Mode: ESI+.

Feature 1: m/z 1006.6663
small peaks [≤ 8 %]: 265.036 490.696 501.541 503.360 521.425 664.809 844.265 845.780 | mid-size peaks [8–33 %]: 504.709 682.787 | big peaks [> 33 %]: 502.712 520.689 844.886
Ion formula C52H96NO17+; adduct and structure open. A better scan would help confirm this. Some main peaks are unassigned, so the spectrum may be mixed. RT 3020 s.

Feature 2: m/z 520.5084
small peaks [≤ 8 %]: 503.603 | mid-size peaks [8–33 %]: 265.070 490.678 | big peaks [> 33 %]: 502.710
Ion formula C34H66NO2+; adduct and structure open. A better scan would help confirm this. Some main peaks are unassigned, so the spectrum may be mixed. RT 3023 s.

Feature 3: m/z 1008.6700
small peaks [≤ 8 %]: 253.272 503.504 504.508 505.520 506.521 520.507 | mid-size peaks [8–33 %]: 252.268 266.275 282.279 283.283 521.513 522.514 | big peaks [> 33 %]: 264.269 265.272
Tentative composition C52H96NO17+. What was isolated is the M+2 isotope of that ion. Confidence 0.72. RT 3027 s.

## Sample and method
Sample origin: Homo sapiens
Mass spectrometer: LTQ Orbitrap Velos
Preparation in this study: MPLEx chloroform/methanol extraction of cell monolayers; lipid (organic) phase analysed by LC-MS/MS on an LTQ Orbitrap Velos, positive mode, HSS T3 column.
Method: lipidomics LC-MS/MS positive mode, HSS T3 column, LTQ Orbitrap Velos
Treatment: icMERS-CoV infection
Material: primary human airway epithelial cells
Time: 0 h
Title: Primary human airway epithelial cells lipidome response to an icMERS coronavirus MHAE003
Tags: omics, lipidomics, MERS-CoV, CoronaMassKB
